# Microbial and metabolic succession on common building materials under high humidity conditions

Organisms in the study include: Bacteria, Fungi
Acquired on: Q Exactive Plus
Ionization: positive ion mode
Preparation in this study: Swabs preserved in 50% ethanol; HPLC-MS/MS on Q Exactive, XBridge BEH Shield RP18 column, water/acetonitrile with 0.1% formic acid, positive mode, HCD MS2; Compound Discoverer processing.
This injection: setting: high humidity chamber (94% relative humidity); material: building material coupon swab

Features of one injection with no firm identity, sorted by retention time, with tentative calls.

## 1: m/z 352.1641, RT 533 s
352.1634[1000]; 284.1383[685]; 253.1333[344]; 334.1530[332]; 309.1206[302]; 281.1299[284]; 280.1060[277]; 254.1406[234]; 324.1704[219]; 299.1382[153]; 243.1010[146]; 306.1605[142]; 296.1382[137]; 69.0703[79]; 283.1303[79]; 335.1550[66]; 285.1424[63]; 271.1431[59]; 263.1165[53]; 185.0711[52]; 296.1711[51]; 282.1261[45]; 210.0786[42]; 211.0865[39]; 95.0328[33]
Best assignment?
Losses from the precursor: CO to 324.1704, CH2O2 to 306.1605. Fragments with one fitting formula: 69.0703 C5H9+. Formula: undetermined. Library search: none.

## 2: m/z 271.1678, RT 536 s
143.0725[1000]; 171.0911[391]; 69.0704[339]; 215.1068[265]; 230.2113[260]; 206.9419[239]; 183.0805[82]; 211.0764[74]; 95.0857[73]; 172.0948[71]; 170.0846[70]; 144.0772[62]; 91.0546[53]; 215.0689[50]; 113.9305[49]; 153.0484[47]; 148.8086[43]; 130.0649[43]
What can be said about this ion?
Losses from the precursor: C4H8 to 215.1068. Fragments with one fitting formula: 95.0857 C7H11+, 91.0546 C7H7+, 69.0704 C5H9+. Formula: undetermined. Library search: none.

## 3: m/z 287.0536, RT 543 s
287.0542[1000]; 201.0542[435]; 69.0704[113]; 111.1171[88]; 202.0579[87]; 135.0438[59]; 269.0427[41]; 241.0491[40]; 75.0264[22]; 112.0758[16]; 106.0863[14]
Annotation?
Ion formula probably C15H11O6+. Estimated probability 0.78.
Annotated peaks: 135.0438 C8H7O2+ (loss of C7H4O4); 201.0542 C12H9O3+ (loss of C3H2O3); 241.0491 C14H9O4+ (loss of CH2O2); 287.0542 precursor

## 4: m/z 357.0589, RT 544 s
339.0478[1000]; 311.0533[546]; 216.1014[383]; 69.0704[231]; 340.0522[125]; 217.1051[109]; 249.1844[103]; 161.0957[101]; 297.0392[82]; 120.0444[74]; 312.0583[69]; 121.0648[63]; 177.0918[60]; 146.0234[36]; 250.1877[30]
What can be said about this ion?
Fragments with one fitting formula: 121.0648 C8H9O+, 69.0704 C5H9+. Formula: undetermined. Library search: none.

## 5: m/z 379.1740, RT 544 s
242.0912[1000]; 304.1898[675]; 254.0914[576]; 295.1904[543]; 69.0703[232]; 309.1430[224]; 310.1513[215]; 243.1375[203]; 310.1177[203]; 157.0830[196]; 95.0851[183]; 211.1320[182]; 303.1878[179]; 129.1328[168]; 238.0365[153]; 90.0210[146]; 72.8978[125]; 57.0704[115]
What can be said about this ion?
The ion is C20H27O7+. A better scan would help confirm this.

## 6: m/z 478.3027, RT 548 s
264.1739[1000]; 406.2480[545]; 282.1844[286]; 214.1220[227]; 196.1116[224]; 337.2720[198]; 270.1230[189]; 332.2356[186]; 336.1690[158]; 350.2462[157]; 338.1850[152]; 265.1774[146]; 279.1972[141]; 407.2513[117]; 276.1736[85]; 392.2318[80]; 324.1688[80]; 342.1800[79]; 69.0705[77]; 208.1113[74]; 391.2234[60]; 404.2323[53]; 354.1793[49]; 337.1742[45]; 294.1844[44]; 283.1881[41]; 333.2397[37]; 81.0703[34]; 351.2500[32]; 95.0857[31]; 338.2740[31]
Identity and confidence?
Tentatively 29-hydroxyechinulin, C=CC(C)(C)c1[nH]c2c(CC=C(C)CO)cc(CC=C(C)C)cc2c1CC1NC(=O)C(C)NC1=O or a related isomer (C29H39N3O3, [M+H]+). Estimated probability 0.51.
Annotated peaks: 69.0705 C5H9+; 196.1116 C14H14N+; 208.1113 C15H14N+; 214.1220 C14H16NO+; 264.1739 C19H22N+; 270.1230 C15H16N3O2+; 276.1736 C20H22N+; 279.1972 C20H25N+•; 282.1844 C19H24NO+ (loss of C10H16N2O2); 294.1844 C20H24NO+ (loss of C9H16N2O2); 332.2356 C21H32O3+•; 336.1690 C20H22N3O2+ (loss of C9H18O); 337.2720 C19H35N3O2+•; 338.1850 C20H24N3O2+ (loss of C9H16O); 342.1800 C19H24N3O3+ (loss of C10H16); 350.2462 C24H32NO+ (loss of C5H8N2O2); 392.2318 C24H30N3O2+ (loss of C5H10O); 404.2323 C25H30N3O2+ (loss of C4H10O); 406.2480 C25H32N3O2+ (loss of C4H8O)

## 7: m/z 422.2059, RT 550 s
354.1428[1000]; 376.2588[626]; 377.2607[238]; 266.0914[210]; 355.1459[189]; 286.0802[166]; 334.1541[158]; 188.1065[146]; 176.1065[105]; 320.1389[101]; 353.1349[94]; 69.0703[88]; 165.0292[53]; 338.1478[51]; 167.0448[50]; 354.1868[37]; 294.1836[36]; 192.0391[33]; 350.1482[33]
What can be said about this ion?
Ion formula probably C24H28N3O4+.

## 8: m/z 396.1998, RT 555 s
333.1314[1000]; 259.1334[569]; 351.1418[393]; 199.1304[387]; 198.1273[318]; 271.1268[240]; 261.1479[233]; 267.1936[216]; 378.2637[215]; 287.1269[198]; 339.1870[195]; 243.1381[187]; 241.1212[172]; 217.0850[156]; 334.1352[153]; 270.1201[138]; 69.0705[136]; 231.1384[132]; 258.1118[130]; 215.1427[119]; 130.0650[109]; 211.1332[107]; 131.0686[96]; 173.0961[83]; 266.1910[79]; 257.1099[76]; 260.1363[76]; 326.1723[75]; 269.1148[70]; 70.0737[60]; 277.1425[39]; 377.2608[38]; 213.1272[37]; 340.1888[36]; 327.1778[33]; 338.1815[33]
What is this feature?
The ion is C20H30NO7+.

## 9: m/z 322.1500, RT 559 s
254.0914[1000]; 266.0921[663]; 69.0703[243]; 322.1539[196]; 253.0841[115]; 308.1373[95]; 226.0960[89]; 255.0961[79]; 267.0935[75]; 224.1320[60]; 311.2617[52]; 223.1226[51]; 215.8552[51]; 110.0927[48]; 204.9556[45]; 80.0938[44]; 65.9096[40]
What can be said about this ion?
The ion is C13H24NO8+. Possibly formed in the source. Much of the strong signal is not assigned to this ion.

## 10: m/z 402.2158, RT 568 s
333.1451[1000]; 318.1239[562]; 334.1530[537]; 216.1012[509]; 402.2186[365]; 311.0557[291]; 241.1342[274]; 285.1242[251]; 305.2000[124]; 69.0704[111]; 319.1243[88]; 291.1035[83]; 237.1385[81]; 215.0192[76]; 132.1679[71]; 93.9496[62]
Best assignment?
Fragments with one fitting formula: 69.0704 C5H9+. Formula: undetermined. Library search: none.

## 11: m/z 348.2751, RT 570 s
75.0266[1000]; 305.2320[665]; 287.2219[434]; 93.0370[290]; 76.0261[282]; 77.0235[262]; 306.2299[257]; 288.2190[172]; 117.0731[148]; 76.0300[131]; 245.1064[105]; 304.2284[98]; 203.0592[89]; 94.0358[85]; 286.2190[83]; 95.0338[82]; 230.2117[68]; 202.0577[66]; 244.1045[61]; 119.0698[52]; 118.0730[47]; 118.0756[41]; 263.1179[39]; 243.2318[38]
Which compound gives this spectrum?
Losses from the precursor: C3H6 to 306.2299. Fragments with one fitting formula: 119.0698 C5H11O3+, 77.0235 C2H5O3+. Formula: undetermined. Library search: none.

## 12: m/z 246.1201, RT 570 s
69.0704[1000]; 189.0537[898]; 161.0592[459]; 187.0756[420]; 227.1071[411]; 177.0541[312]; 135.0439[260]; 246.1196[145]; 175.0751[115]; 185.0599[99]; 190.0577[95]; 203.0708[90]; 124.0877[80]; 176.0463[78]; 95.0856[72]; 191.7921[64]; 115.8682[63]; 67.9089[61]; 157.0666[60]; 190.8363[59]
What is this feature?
Fragments with one fitting formula: 95.0856 C7H11+, 69.0704 C5H9+. Formula: undetermined. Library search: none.

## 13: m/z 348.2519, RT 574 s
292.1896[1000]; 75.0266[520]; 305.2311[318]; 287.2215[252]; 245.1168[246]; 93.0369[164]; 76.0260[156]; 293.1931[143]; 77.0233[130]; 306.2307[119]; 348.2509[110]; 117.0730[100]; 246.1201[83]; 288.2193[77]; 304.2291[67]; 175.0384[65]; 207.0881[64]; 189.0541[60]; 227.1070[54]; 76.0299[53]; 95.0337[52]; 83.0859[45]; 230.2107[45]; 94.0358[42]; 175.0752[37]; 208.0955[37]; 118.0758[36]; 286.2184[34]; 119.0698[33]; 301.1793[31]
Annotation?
The ion is C21H34NO3+. Much of the strong signal is not assigned to this ion.

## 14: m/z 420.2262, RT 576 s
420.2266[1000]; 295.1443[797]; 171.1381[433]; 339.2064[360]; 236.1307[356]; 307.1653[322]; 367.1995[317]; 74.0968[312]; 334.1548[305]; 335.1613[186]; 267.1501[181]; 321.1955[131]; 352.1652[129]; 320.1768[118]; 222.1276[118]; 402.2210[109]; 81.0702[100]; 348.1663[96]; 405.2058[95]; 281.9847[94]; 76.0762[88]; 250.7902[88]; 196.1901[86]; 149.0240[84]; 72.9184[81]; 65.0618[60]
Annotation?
Losses from the precursor: C5H8 to 352.1652. Fragments with one fitting formula: 171.1381 C10H19O2+, 81.0702 C6H9+, 76.0762 C3H10NO+, 74.0968 C4H12N+. Tentative formulas, best first: C25H30N3O3+ 0.49. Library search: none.

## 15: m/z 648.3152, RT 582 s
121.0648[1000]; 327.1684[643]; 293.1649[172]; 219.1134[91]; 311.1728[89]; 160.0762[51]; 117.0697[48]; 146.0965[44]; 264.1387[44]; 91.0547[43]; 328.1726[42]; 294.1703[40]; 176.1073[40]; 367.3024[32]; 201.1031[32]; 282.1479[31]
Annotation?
Ion C38H42N5O5+, likely [M+H]+ of C38H41N5O5; structure open. Estimated probability 0.75.
Annotated peaks: 91.0547 C7H7+; 117.0697 C9H9+; 121.0648 C8H9O+; 146.0965 C10H12N+; 160.0762 C10H10NO+; 219.1134 C12H15N2O2+; 264.1387 C18H18NO+; 293.1649 C19H21N2O+; 327.1684 C17H21N5O2+•

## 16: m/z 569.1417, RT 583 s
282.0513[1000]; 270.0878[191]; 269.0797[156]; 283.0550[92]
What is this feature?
Tentative formulas, best first: C32H25O10+ 0.59. The first would be C32H24O10 as [M+H]+. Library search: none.
